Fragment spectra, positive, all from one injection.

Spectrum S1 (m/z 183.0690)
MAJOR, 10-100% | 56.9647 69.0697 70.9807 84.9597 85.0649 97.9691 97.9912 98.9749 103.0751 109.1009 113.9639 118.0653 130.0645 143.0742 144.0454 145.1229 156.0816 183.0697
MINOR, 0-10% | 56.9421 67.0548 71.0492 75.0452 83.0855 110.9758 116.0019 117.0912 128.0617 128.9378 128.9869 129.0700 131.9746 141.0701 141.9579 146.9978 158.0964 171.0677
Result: Fragments with one fitting formula: 141.0701 C11H9+, 129.0700 C10H9+, 118.0653 C8H8N+, 117.0912 C6H13O2+, 109.1009 C8H13+, 69.0697 C5H9+, 67.0548 C5H7+. It comes off at 17.3 min.

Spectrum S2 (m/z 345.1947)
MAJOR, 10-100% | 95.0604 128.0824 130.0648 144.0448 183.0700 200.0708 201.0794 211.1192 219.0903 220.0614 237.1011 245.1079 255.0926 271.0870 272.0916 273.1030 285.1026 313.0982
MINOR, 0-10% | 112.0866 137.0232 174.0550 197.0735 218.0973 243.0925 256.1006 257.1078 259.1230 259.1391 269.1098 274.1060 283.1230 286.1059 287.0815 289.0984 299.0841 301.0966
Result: Fragments with one fitting formula: 130.0648 C9H8N+, 128.0824 C5H10N3O+, 95.0604 C5H7N2+. It comes off at 17.4 min.

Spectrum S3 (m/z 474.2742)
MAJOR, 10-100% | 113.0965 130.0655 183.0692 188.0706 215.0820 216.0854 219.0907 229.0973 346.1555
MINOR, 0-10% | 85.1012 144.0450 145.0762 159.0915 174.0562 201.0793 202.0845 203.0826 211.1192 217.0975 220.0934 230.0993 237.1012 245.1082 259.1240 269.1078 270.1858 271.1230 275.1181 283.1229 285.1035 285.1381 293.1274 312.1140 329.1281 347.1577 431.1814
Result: Fragments with one fitting formula: 130.0655 C9H8N+, 113.0965 C7H13O+, 85.1012 C6H13+. It comes off at 17.5 min.

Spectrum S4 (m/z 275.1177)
MAJOR, 10-100% | 130.0655 [C9H8N+] 144.0449 [C9H6NO+] 145.0482
MINOR, 0-10% | 84.9593 99.9874 112.9920 116.0516 131.0016 131.0686 158.0600 [C10H8NO+] 159.0644 169.9339 174.0537 188.9699 193.9748 195.9132 206.9766 211.9845 213.9233 219.0915 229.9946 245.1078 257.1081 273.1030 275.1183 [precursor]
Result: Ion C18H15N2O+, likely [M+H]+ of C18H14N2O; structure open. Class: Indoles and derivatives. Estimated probability 0.70. It comes off at 17.6 min.
Structure candidates for C18H14N2O [M+H]+, most likely first: 22% 1,2-bis(1H-indol-3-yl)ethanone, O=C(Cc1c[nH]c2ccccc12)c1c[nH]c2ccccc12; 78% none of these

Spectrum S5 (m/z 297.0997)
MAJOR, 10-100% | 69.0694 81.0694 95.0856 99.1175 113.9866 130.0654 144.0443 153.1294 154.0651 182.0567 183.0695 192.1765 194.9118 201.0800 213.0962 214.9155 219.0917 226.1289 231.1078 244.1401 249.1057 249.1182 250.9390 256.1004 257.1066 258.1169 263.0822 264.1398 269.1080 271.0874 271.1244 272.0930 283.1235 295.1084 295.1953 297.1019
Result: Tentative composition C18H14N2NaO+. This ion alone may not settle the call. Much of the strong signal is not assigned to this ion. It comes off at 17.6 min.

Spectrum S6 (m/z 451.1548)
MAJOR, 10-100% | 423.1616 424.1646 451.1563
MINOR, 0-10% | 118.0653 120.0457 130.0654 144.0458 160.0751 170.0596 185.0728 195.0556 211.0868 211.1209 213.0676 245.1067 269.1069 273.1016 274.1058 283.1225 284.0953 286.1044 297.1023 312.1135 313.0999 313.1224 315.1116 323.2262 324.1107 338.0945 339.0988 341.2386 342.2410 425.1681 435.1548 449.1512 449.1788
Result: Precursor loses CO to 423.1616. Fragments with one fitting formula: 130.0654 C9H8N+. It comes off at 17.7 min.

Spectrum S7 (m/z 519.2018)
MAJOR, 10-100% | 130.0652 [C9H8N+] 144.0452 [C9H6NO+] 144.0811 [C10H10N+] 174.0557 [C10H8NO2+] 188.0717 [C11H10NO2+] 197.0706 [C12H9N2O+] 200.0706 [C12H10NO2+] 211.1194 [C9H15N4O2+] 225.0662 [C13H9N2O2+] 245.1077 [C17H13N2+] 259.1238 [C18H15N2+] 269.1082 [C19H13N2+] 271.1232 [C19H15N2+] 273.1043 283.1234 [C20H15N2+] 284.1204 [C21H16O+•] 287.1179 [C19H15N2O+] 296.1194 [C20H14N3+] 297.1253 298.1341 [C20H16N3+] 299.1400 309.1024 [C21H13N2O+] 310.1346 [C21H16N3+] 311.1388 313.0977 [C20H13N2O2+] 328.1077 [C20H14N3O2+] 332.1404 [C20H18N3O2+] 342.1252 [C21H16N3O2+] 343.1329 [C23H19O3+] 344.1359 356.1409 [C22H18N3O2+] 455.1884 [C30H23N4O+ (CH2O2 + H2O lost)] 457.2019 [C30H25N4O+ (CH2O3 lost)] 483.1826 [C31H23N4O2+ (2 H2O lost)] 501.1919 [C31H25N4O3+ (H2O lost)] 502.1962
Result: Ion C31H27N4O4+, likely [M+H]+ of C31H26N4O4; structure open. Estimated probability 0.76. It comes off at 17.8 min.

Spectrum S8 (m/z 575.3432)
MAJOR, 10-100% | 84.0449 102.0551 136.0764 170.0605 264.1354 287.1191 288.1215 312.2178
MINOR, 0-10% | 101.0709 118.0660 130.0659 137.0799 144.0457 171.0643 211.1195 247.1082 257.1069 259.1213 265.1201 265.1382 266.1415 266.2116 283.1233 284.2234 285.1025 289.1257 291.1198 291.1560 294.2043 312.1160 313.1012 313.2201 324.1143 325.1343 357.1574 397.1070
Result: Fragments with one fitting formula: 136.0764 C8H10NO+, 102.0551 C4H8NO2+, 84.0449 C4H6NO+. Ranked ion formulas (unconfirmed): C30H47N4O7+, score 0.09. It comes off at 17.9 min.

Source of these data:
Organism or sample type: Pseudomonas putida
Acquired on: maXis
Preparation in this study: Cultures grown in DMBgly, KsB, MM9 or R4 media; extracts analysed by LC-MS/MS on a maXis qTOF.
Strain: BW11M1
Medium: DMBgly
Title: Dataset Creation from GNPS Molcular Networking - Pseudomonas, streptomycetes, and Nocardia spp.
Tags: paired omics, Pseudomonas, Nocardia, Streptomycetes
